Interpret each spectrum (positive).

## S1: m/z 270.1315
abundant [> 50 %] at m/z 238.105 [C10H17NNaO4+].
less abundant [10–50 %] at m/z 270.131 [C11H21NNaO5+ precursor],206.079.
low abundance [≤ 10 %] at m/z 229.104 [C9H18NaO5+].
Call: Ion formula probably C11H21NNaO5+. Confidence 0.62. It comes off at 2.6 min.

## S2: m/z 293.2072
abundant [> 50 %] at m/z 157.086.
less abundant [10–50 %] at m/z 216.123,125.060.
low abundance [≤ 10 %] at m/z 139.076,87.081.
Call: Ranked ion formulas (unconfirmed): C13H29N2O5+, score 0.78. Assuming C13H29N2O5+: assigned ions: 216.123 C10H18NO4+, 157.086 C8H13O3+, 139.076 C8H11O2+, 125.060 C7H9O2+, 87.081 C5H11O+. It comes off at 2.7 min.

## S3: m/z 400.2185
abundant [> 50 %] at m/z 127.039 [C6H7O3+],155.034 [C7H7O4+],99.044 [C5H7O2+].
less abundant [10–50 %] at m/z 111.044 [C6H7O2+],101.060 [C5H9O2+],323.134 [C13H23O9+],87.044 [C4H7O2+],97.029 [C5H5O2+],255.087,187.097 [C9H15O4+],129.055 [C6H9O3+],85.028 [C4H5O2+],187.060 [C8H11O5+],169.050 [C8H9O4+].
Call: Ion formula probably C16H34NO10+. Confidence 0.79. It comes off at 2.8 min.

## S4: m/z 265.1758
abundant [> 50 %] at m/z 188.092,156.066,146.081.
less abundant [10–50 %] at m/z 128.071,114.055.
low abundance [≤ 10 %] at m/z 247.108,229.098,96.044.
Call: Ranked ion formulas (unconfirmed): C11H25N2O5+, score 0.57. Assuming C11H25N2O5+: fragment formulas: 188.092 C8H14NO4+, 146.081 C6H12NO3+, 128.071 C6H10NO2+, 114.055 C5H8NO2+, 96.044 C5H6NO+. It comes off at 2.8 min.

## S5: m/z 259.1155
abundant [> 50 %] at m/z 259.115 [C10H20NaO6+ precursor].
less abundant [10–50 %] at m/z 100.112,129.018 [C5H5O4+],125.060 [C7H9O2+].
low abundance [≤ 10 %] at m/z 139.076 [C8H11O2+],209.165,227.176,97.065 [C6H9O+],227.090 [C9H16NaO5+],115.076 [C6H11O2+],200.092,231.112,111.044 [C6H7O2+],213.007.
Call: Ion formula probably C10H20NaO6+. Confidence 0.75. It comes off at 3.1 min.

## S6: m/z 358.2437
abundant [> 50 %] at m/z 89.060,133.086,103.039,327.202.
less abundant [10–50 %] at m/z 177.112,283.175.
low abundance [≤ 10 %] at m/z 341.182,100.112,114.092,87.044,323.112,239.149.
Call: Losses from the precursor: CH5N to 327.202. By mass alone: 133.086 C6H13O3+, 114.092 C6H12NO+, 103.039 C4H7O3+, 100.112 C6H14N+, 89.060 C4H9O2+, 87.044 C4H7O2+. It comes off at 3.3 min.

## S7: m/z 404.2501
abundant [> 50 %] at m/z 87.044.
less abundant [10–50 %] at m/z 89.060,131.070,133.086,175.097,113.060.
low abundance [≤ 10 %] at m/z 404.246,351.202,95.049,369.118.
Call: By mass alone: 133.086 C6H13O3+, 131.070 C6H11O3+, 113.060 C6H9O2+, 89.060 C4H9O2+, 87.044 C4H7O2+. It comes off at 3.3 min.

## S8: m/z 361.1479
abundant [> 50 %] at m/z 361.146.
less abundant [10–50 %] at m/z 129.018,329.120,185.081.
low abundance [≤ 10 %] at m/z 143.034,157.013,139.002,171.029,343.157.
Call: Ranked ion formulas (unconfirmed): C14H26NaO9+, score 0.13. It comes off at 3.3 min.

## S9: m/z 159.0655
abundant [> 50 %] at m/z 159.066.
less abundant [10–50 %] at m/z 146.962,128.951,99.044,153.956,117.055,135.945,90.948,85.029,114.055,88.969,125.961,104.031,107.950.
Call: The ion is C7H11O4+. May be an in-source fragment. Much of the strong signal is not assigned to this ion. It comes off at 3.4 min.

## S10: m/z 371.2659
abundant [> 50 %] at m/z 210.149 [C12H20NO2+].
less abundant [10–50 %] at m/z 354.239 [C18H32N3O4+],337.212,227.176 [C12H23N2O2+ from *CCCCCCNC(=O)CCCCC(N)=O],182.154 [C11H20NO+],371.267 [C18H35N4O4+ precursor],244.202 [C12H26N3O2+ from *NCCCCCCNC(=O)CCCCC(N)=O],128.071 [C6H10NO2+ from *C(=O)CCCCC(N)=O],100.112 [C6H14N+].
low abundance [≤ 10 %] at m/z 209.165 [C12H21N2O+],336.228 [C18H30N3O3+],111.044 [C6H7O2+],228.160 [C12H22NO3+],100.076 [C5H10NO+ from *CCCCC(N)=O].
Call: Likely N'-[6-[(6-amino-6-oxohexanoyl)amino]hexyl]hexanediamide, NC(=O)CCCCC(=O)NCCCCCCNC(=O)CCCCC(N)=O (C18H34N4O4, [M+H]+). Confidence 0.76. It comes off at 3.4 min.
Possible structures for C18H34N4O4 [M+H]+ (probability): N'-[6-[(6-amino-6-oxohexanoyl)amino]hexyl]hexanediamide, NC(=O)CCCCC(=O)NCCCCCCNC(=O)CCCCC(N)=O, p=0.76; not listed, p=0.24

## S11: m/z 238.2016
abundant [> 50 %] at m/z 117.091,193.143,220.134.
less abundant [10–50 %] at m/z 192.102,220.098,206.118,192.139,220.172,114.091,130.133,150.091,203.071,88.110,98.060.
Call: Ion formula probably C11H28NO4+. It comes off at 3.5 min.

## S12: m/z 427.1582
abundant [> 50 %] at m/z 150.078 [C6H8N5+].
less abundant [10–50 %] at m/z 295.115 [C11H15N6O4+].
low abundance [≤ 10 %] at m/z 190.108 [C8H16NO4+].
Call: [M+H]+ of C16H22N6O8; best candidate, uncertain: CC(O)C(NC(=O)N(C)c1ncnc2c1ncn2C1OC(CO)C(O)C1O)C(=O)O. Confidence 0.62. It comes off at 3.5 min.
Possible structures for C16H22N6O8 [M+H]+ (probability): CC(O)C(NC(=O)N(C)c1ncnc2c1ncn2C1OC(CO)C(O)C1O)C(=O)O, p=0.62; not listed, p=0.38

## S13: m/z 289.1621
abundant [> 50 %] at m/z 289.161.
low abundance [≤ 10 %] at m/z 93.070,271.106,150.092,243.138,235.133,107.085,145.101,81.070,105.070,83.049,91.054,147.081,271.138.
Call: Ion formula probably C12H26NaO6+. Another ion of the same compound would help confirm this. It comes off at 3.5 min.

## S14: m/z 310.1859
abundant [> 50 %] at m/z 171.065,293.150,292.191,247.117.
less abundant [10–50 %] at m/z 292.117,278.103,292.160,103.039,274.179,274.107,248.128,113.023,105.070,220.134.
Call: Ion formula probably C13H28NO7+. Another ion of the same compound would help confirm this. It comes off at 3.6 min.

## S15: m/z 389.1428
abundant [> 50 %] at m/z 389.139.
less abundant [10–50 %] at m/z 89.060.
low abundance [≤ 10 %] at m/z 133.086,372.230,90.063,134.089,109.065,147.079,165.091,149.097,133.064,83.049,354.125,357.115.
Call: By mass alone: 149.097 C10H13O+, 133.086 C6H13O3+, 89.060 C4H9O2+, 83.049 C5H7O+. It comes off at 3.6 min.

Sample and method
Study organism: Coral reef
Preparation in this study: Solid-phase extraction of dissolved organic matter from seawater incubations; LC-MS/MS on Q Exactive; feature-based molecular networking with MZmine2.
This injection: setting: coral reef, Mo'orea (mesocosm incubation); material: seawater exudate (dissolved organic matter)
Data set: IIN - Coral Reef Metabolites Moorea
